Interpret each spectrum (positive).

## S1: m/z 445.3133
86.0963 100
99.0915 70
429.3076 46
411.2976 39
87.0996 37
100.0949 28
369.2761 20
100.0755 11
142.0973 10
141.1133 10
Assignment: Ion C20H41N6O5+, likely [M+NH4]+ of C20H37N5O5; structure open. Eluted at 4.1 min.
Peak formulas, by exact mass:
- 142.0973 C6H12N3O+
- 141.1133 C6H13N4+
- 100.0755 C5H10NO+
- 99.0915 C5H11N2+
- 86.0963 C5H12N+
Possible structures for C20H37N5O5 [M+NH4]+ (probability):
- CC(=O)NC(CC(C)C)C(=O)NC(CC(C)C)C(=O)NC(C=O)CCCNC(N)=O 13%
- other 87%

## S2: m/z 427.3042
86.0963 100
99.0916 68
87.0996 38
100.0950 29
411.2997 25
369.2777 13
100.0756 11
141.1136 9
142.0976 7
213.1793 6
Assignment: Tentatively leupeptin, CC(=O)NC(CC(C)C)C(=O)NC(CC(C)C)C(=O)NC(C=O)CCCNC(=N)N or a related isomer (C20H38N6O4, [M+H]+). Class: Carboxylic acids and derivatives. Eluted at 4.1 min.
Peak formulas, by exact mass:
- 142.0976 C6H12N3O+
- 141.1136 C6H13N4+
- 100.0756 C5H10NO+
- 99.0916 C5H11N2+
- 86.0963 C5H12N+
Possible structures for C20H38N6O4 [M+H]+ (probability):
- leupeptin, CC(=O)NC(CC(C)C)C(=O)NC(CC(C)C)C(=O)NC(C=O)CCCNC(=N)N 13%
- other 87%

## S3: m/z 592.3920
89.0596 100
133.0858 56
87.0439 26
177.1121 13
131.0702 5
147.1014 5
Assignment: Ion C26H58NO13+, likely [M+NH4]+ of C26H54O13; structure open. Class: Organooxygen compounds. Eluted at 4.8 min.
Peak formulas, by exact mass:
- 177.1121 C8H17O4+
- 147.1014 C7H15O3+
- 131.0702 C6H11O3+
- 89.0596 C4H9O2+
- 87.0439 C4H7O2+
Possible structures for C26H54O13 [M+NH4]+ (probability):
- CCOCCOCCOCCOCCOCCOCCOCCOCCOCCOCCOCCOCCO 43%
- OCCOCCOCCOCCOCCOCCCCOCCOCCOCCOCCOCCOCCO 5%
- other 52%

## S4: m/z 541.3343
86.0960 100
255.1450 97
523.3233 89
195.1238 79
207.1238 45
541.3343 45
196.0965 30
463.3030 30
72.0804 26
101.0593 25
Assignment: Ion C25H45N6O7+, likely [M+H]+ of C25H44N6O7; structure open. This scan alone may not settle the call. Eluted at 4.5 min.
Peak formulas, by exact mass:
- 541.3343 C25H45N6O7+ (precursor)
- 523.3233 C25H43N6O6+ (loss of H2O)
- 463.3030 C23H39N6O4+ (loss of C2H6O3)
- 255.1450 C11H19N4O3+
- 207.1238 C10H15N4O+
- 196.0965 C10H14NO3+
- 195.1238 C9H15N4O+
- 101.0593 C5H9O2+
- 86.0960 C5H12N+
- 72.0804 C4H10N+

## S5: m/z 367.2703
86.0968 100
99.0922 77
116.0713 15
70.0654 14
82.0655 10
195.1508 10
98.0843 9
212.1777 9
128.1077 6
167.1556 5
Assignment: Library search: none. No formula scored well. By mass alone: 86.0968 C5H12N+, 82.0655 C5H8N+, 70.0654 C4H8N+. Eluted at 4.5 min.

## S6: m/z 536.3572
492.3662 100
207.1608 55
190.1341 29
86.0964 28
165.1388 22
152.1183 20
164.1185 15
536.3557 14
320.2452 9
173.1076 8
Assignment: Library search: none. No formula scored well. Neutral losses: CO2 to 492.3662. By mass alone: 173.1076 C11H13N2+, 165.1388 C10H17N2+, 164.1185 C9H14N3+, 152.1183 C8H14N3+, 86.0964 C5H12N+. Eluted at 4.1 min.

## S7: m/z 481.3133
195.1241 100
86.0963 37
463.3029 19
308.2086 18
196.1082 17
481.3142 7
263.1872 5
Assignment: Ion C23H41N6O5+, likely [M+H]+ of C23H40N6O5; structure open. Another ion of the same compound would help confirm this. Eluted at 4.4 min.
Peak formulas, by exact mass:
- 481.3142 C23H41N6O5+ (precursor)
- 463.3029 C23H39N6O4+ (loss of H2O)
- 308.2086 C15H26N5O2+
- 263.1872 C14H23N4O+
- 196.1082 C9H14N3O2+
- 195.1241 C9H15N4O+
- 86.0963 C5H12N+

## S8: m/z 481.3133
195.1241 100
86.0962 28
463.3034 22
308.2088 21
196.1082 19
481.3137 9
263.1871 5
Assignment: Ion C23H41N6O5+, likely [M+H]+ of C23H40N6O5; structure open. Another ion of the same compound would help confirm this. Eluted at 4.8 min.
Peak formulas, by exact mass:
- 481.3137 C23H41N6O5+ (precursor)
- 463.3034 C23H39N6O4+ (loss of H2O)
- 263.1871 C14H23N4O+
- 196.1082 C9H14N3O2+
- 195.1241 C9H15N4O+
- 86.0962 C5H12N+

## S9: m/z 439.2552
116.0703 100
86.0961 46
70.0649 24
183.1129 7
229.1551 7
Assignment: Ion C21H35N4O6+, likely [M+H]+ of C21H34N4O6; structure open. Eluted at 4.6 min.
Peak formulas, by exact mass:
- 229.1551 C11H21N2O3+
- 183.1129 C9H15N2O2+
- 116.0703 C5H10NO2+
- 86.0961 C5H12N+
- 70.0649 C4H8N+
Possible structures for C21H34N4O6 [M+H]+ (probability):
- CC(C)CC(NC(=O)C(NC(=O)C1CCC(=O)N1)C(C)C)C(=O)N1CCCC1C(=O)O (in silico) 6%
- CCC(C)C(NC(=O)C(NC(=O)C1CCC(=O)N1)C(C)C)C(=O)N1CCCC1C(=O)O (in silico) 5%
- other 89%

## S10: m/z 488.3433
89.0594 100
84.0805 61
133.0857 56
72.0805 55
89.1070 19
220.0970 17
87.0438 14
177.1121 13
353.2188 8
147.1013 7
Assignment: Ion formula probably C22H50NO10+. Class: Organooxygen compounds. Eluted at 4.4 min.
Peak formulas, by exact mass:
- 220.0970 C12H14NO3+
- 177.1121 C8H17O4+
- 147.1013 C7H15O3+
- 89.0594 C4H9O2+
- 87.0438 C4H7O2+

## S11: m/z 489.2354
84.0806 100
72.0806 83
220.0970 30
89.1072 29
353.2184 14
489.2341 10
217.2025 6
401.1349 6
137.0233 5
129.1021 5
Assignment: Likely Cepaciachelin, NCCCCNC(=O)C(CCCCNC(=O)c1cccc(O)c1O)NC(=O)c1cccc(O)c1O (C24H32N4O7, [M+H]+). Class: Benzene and substituted derivatives. Eluted at 4.6 min.
Peak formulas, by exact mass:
- 489.2341 C24H33N4O7+ (precursor)
- 401.1349 C20H21N2O7+ (piece *C(=O)C(CCCCNC(=O)c1cccc(O)c1O)NC(=O)c1cccc(O)c1O)
- 353.2184 C17H29N4O4+
- 220.0970 C12H14NO3+
- 217.2025 C10H25N4O+
- 137.0233 C7H5O3+ (piece *C(=O)c1cccc(O)c1O)
- 129.1021 C6H13N2O+
- 89.1072 C4H13N2+ (piece *NCCCCN)
- 84.0806 C5H10N+
- 72.0806 C4H10N+ (piece *CCCCN)
Possible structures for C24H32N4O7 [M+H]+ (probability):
- Cepaciachelin, NCCCCNC(=O)C(CCCCNC(=O)c1cccc(O)c1O)NC(=O)c1cccc(O)c1O 73%
- other 27%

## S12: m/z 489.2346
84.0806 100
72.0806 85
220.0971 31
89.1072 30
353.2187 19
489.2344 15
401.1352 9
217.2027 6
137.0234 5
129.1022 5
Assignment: Likely Cepaciachelin, NCCCCNC(=O)C(CCCCNC(=O)c1cccc(O)c1O)NC(=O)c1cccc(O)c1O (C24H32N4O7, [M+H]+). Class: Benzene and substituted derivatives. Eluted at 4.3 min.
Peak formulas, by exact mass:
- 489.2344 C24H33N4O7+ (precursor)
- 401.1352 C20H21N2O7+ (piece *C(=O)C(CCCCNC(=O)c1cccc(O)c1O)NC(=O)c1cccc(O)c1O)
- 353.2187 C17H29N4O4+
- 220.0971 C12H14NO3+
- 217.2027 C10H25N4O+
- 137.0234 C7H5O3+ (piece *C(=O)c1cccc(O)c1O)
- 129.1022 C6H13N2O+
- 89.1072 C4H13N2+ (piece *NCCCCN)
- 84.0806 C5H10N+
- 72.0806 C4H10N+ (piece *CCCCN)
Possible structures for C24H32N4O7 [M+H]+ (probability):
- Cepaciachelin, NCCCCNC(=O)C(CCCCNC(=O)c1cccc(O)c1O)NC(=O)c1cccc(O)c1O 73%
- other 27%

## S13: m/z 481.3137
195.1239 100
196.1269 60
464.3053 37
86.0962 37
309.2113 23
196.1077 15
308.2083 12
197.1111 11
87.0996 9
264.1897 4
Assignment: Ion C23H41N6O5+, likely [M+H]+ of C23H40N6O5; structure open. Another ion of the same compound would help confirm this. Eluted at 4.7 min.
Peak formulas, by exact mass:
- 308.2083 C15H26N5O2+
- 196.1077 C9H14N3O2+
- 195.1239 C9H15N4O+
- 86.0962 C5H12N+

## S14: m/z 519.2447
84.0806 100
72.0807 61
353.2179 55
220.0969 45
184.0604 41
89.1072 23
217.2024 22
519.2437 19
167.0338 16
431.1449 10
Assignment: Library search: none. No formula scored well. By mass alone: 89.1072 C4H13N2+, 84.0806 C5H10N+, 72.0807 C4H10N+. Eluted at 4.6 min.

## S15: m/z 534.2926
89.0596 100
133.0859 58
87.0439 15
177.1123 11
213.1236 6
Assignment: Tentatively CC(NC(=O)C(NC(=O)C(N)C(C)O)C(C)C)C(=O)N1CCCC1C(=O)NC(Cc1ccccc1)C(=O)O or a related isomer (C26H39N5O7, [M+H]+). This scan alone may not settle the call. Eluted at 4.3 min.
Peak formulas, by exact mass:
- 213.1236 C10H17N2O3+
- 87.0439 C4H7O2+
Possible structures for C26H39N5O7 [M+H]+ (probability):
- CC(NC(=O)C(NC(=O)C(N)C(C)O)C(C)C)C(=O)N1CCCC1C(=O)NC(Cc1ccccc1)C(=O)O 61%
- other 39%

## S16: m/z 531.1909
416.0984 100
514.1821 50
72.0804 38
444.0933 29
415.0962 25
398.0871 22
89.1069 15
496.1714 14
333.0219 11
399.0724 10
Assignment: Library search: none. No formula scored well. By mass alone: 89.1069 C4H13N2+, 72.0804 C4H10N+. Eluted at 4.4 min.

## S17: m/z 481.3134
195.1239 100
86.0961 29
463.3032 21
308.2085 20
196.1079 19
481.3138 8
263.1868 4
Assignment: Ion C23H41N6O5+, likely [M+H]+ of C23H40N6O5; structure open. Another ion of the same compound would help confirm this. Eluted at 4.6 min.
Peak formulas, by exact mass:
- 481.3138 C23H41N6O5+ (precursor)
- 463.3032 C23H39N6O4+ (loss of H2O)
- 308.2085 C15H26N5O2+
- 263.1868 C14H23N4O+
- 196.1079 C9H14N3O2+
- 195.1239 C9H15N4O+
- 86.0961 C5H12N+

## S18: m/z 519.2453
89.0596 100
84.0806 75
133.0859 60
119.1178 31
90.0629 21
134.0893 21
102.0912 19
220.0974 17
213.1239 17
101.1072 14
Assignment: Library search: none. No formula scored well. By mass alone: 119.1178 C5H15N2O+, 102.0912 C5H12NO+, 101.1072 C5H13N2+, 89.0596 C4H9O2+, 84.0806 C5H10N+. Eluted at 4.2 min.

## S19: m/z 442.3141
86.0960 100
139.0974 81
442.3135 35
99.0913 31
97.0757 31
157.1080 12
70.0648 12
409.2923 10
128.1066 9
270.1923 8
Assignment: Ion formula probably C20H40N7O4+. Eluted at 4.4 min.
Peak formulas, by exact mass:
- 442.3135 C20H40N7O4+ (precursor)
- 270.1923 C12H24N5O2+
- 157.1080 C6H13N4O+
- 139.0974 C6H11N4+
- 128.1066 C7H14NO+
- 99.0913 C5H11N2+
- 97.0757 C5H9N2+
- 86.0960 C5H12N+
- 70.0648 C4H8N+

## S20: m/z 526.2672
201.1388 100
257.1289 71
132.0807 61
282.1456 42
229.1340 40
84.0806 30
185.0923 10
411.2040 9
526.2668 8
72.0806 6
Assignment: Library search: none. No formula scored well. By mass alone: 132.0807 C9H10N+, 84.0806 C5H10N+, 72.0806 C4H10N+. Eluted at 4.1 min.

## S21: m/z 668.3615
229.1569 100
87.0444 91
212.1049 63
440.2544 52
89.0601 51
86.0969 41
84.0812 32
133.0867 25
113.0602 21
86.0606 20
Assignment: Ion C30H50N7O10+, likely [M+H]+ of C30H49N7O10; structure open. Class: Peptidomimetics. This scan alone may not settle the call. Eluted at 4.2 min.
Peak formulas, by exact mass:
- 440.2544 C25H34N3O4+
- 229.1569 C14H19N3+•
- 113.0602 C6H9O2+
- 89.0601 C4H9O2+
- 87.0444 C4H7O2+
- 86.0969 C5H12N+
- 86.0606 C4H8NO+
- 84.0812 C5H10N+

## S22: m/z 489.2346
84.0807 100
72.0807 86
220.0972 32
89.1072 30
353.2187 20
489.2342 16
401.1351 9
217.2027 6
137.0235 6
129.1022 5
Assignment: Likely Cepaciachelin, NCCCCNC(=O)C(CCCCNC(=O)c1cccc(O)c1O)NC(=O)c1cccc(O)c1O (C24H32N4O7, [M+H]+). Class: Benzene and substituted derivatives. Eluted at 4.4 min.
Peak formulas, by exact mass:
- 489.2342 C24H33N4O7+ (precursor)
- 401.1351 C20H21N2O7+ (piece *C(=O)C(CCCCNC(=O)c1cccc(O)c1O)NC(=O)c1cccc(O)c1O)
- 353.2187 C17H29N4O4+
- 220.0972 C12H14NO3+
- 217.2027 C10H25N4O+
- 137.0235 C7H5O3+ (piece *C(=O)c1cccc(O)c1O)
- 129.1022 C6H13N2O+
- 89.1072 C4H13N2+ (piece *NCCCCN)
- 84.0807 C5H10N+
- 72.0807 C4H10N+ (piece *CCCCN)
Possible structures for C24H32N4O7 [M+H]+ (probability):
- Cepaciachelin, NCCCCNC(=O)C(CCCCNC(=O)c1cccc(O)c1O)NC(=O)c1cccc(O)c1O 73%
- other 27%

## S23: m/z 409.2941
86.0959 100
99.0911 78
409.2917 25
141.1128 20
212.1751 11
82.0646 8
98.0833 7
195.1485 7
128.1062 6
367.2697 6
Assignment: The ion is C20H37N6O3+. Class: Carboxylic acids and derivatives. Eluted at 4.7 min.
Peak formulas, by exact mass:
- 409.2917 C20H37N6O3+ (precursor)
- 367.2697 C19H35N4O3+ (loss of CH2N2)
- 212.1751 C11H22N3O+
- 195.1485 C11H19N2O+
- 141.1128 C6H13N4+
- 128.1062 C7H14NO+
- 99.0911 C5H11N2+
- 86.0959 C5H12N+
- 82.0646 C5H8N+
Possible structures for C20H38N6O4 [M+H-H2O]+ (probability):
- leupeptin, CC(=O)NC(CC(C)C)C(=O)NC(CC(C)C)C(=O)NC(C=O)CCCNC(=N)N 30%
- other 70%

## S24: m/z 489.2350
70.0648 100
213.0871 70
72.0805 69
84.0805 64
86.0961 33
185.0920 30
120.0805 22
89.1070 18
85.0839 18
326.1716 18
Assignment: Tentatively Cepaciachelin, NCCCCNC(=O)C(CCCCNC(=O)c1cccc(O)c1O)NC(=O)c1cccc(O)c1O (C24H32N4O7, [M+H]+). Class: Benzene and substituted derivatives. This scan alone may not settle the call. Eluted at 4.7 min.
Peak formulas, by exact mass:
- 326.1716 C15H24N3O5+
- 213.0871 C9H13N2O4+
- 185.0920 C8H13N2O3+
- 120.0805 C8H10N+
- 89.1070 C4H13N2+
- 86.0961 C5H12N+
- 84.0805 C5H10N+
- 72.0805 C4H10N+
- 70.0648 C4H8N+
Possible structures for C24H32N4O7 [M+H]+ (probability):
- Cepaciachelin, NCCCCNC(=O)C(CCCCNC(=O)c1cccc(O)c1O)NC(=O)c1cccc(O)c1O 66%
- other 34%

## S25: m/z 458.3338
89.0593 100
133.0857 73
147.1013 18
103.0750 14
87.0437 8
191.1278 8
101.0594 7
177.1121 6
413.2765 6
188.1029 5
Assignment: Ion C21H48NO9+, likely [M+NH4]+ of C21H44O9; structure open. Class: Organooxygen compounds. Eluted at 4.7 min.
Peak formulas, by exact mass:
- 191.1278 C9H19O4+
- 177.1121 C8H17O4+
- 147.1013 C7H15O3+
- 103.0750 C5H11O2+
- 101.0594 C5H9O2+
- 89.0593 C4H9O2+
- 87.0437 C4H7O2+

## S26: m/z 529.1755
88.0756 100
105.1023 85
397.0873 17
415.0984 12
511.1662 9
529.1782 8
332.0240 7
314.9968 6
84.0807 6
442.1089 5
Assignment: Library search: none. No formula scored well. By mass alone: 105.1023 C4H13N2O+, 88.0756 C4H10NO+, 84.0807 C5H10N+. Eluted at 4.4 min.

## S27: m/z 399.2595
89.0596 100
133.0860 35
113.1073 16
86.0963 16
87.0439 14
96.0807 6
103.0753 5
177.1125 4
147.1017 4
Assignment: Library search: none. No formula scored well. By mass alone: 113.1073 C6H13N2+, 96.0807 C6H10N+, 89.0596 C4H9O2+, 87.0439 C4H7O2+, 86.0963 C5H12N+. Eluted at 4.2 min.

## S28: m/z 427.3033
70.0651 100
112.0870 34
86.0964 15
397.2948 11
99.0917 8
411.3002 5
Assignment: Tentatively leupeptin, CC(=O)NC(CC(C)C)C(=O)NC(CC(C)C)C(=O)NC(C=O)CCCNC(=N)N or a related isomer (C20H38N6O4, [M+H]+). Class: Carboxylic acids and derivatives. This scan alone may not settle the call. Eluted at 4.7 min.
Peak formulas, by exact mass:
- 112.0870 C5H10N3+
- 99.0917 C5H11N2+
- 86.0964 C5H12N+
- 70.0651 C4H8N+
Possible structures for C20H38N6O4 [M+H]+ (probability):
- leupeptin, CC(=O)NC(CC(C)C)C(=O)NC(CC(C)C)C(=O)NC(C=O)CCCNC(=N)N 65%
- other 35%

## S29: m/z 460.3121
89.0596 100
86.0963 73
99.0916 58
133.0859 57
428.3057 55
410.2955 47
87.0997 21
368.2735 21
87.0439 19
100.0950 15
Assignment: The ion is C20H46NO10+. Class: Organooxygen compounds. This scan alone may not settle the call. Eluted at 4.3 min.
Peak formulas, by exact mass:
- 89.0596 C4H9O2+
- 87.0439 C4H7O2+

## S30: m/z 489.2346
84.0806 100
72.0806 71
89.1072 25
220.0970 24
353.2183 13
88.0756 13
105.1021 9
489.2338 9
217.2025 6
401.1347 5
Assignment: Likely Cepaciachelin, NCCCCNC(=O)C(CCCCNC(=O)c1cccc(O)c1O)NC(=O)c1cccc(O)c1O (C24H32N4O7, [M+H]+). Class: Benzene and substituted derivatives. Eluted at 4.8 min.
Peak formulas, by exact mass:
- 489.2338 C24H33N4O7+ (precursor)
- 401.1347 C20H21N2O7+ (piece *C(=O)C(CCCCNC(=O)c1cccc(O)c1O)NC(=O)c1cccc(O)c1O)
- 353.2183 C17H29N4O4+
- 220.0970 C12H14NO3+
- 217.2025 C10H25N4O+
- 105.1021 C4H13N2O+
- 89.1072 C4H13N2+ (piece *NCCCCN)
- 88.0756 C4H10NO+
- 84.0806 C5H10N+
- 72.0806 C4H10N+ (piece *CCCCN)
Possible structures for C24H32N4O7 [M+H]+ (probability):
- Cepaciachelin, NCCCCNC(=O)C(CCCCNC(=O)c1cccc(O)c1O)NC(=O)c1cccc(O)c1O 73%
- other 27%

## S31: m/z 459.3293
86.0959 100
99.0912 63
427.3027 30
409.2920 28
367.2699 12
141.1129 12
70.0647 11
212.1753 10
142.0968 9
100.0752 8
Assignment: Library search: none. Ranked ion formulas (unconfirmed): C21H43N6O5+ (score 0.19, explains 88%). Neutral losses: CH4O to 427.3027. By mass alone: 100.0752 C5H10NO+, 99.0912 C5H11N2+, 86.0959 C5H12N+, 70.0647 C4H8N+. Eluted at 4.2 min.

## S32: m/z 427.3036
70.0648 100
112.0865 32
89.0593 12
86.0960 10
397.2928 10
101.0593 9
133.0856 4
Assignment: Tentatively leupeptin, CC(=O)NC(CC(C)C)C(=O)NC(CC(C)C)C(=O)NC(C=O)CCCNC(=N)N or a related isomer (C20H38N6O4, [M+H]+). Class: Carboxylic acids and derivatives. This scan alone may not settle the call. Eluted at 4.7 min.
Peak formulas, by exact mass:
- 397.2928 C19H37N6O3+ (loss of CH2O)
- 112.0865 C5H10N3+
- 101.0593 C5H9O2+
- 86.0960 C5H12N+
- 70.0648 C4H8N+
Possible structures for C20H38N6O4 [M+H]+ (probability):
- leupeptin, CC(=O)NC(CC(C)C)C(=O)NC(CC(C)C)C(=O)NC(C=O)CCCNC(=N)N 64%
- other 36%

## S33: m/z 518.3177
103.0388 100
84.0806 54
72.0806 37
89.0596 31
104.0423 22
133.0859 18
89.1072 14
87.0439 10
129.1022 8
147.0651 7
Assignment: The ion is C22H48NO12+. This scan alone may not settle the call. Eluted at 4.7 min.
Peak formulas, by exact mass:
- 147.0651 C6H11O4+
- 103.0388 C4H7O3+
- 89.0596 C4H9O2+
- 87.0439 C4H7O2+

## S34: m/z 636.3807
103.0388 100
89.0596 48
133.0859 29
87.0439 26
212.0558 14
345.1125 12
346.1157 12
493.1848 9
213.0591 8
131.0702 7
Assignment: Tentatively COC(=O)COCCOCCOCCOCCOCCOCCOCCOCCOCCOCCOCCOCCO or a related isomer (C27H54O15, [M+NH4]+). Class: Carboxylic acids and derivatives. Eluted at 4.7 min.
Peak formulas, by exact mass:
- 212.0558 C9H10NO5+
- 131.0702 C6H11O3+
- 103.0388 C4H7O3+
- 89.0596 C4H9O2+
- 87.0439 C4H7O2+
Possible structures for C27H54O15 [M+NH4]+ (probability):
- COC(=O)COCCOCCOCCOCCOCCOCCOCCOCCOCCOCCOCCOCCO 43%
- O=C(O)CCOCCOCCOCCOCCOCCOCCOCCOCCOCCOCCOCCOCCO 13%
- other 44%

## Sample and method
Sample origin: Burkholderia
Mass spectrometer: Orbitrap ID-X
Preparation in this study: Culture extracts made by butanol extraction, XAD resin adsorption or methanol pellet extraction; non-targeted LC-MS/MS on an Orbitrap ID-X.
Medium: M9
Extract: XAD resin
Method: Orbitrap ID-X LC-MS/MS
Data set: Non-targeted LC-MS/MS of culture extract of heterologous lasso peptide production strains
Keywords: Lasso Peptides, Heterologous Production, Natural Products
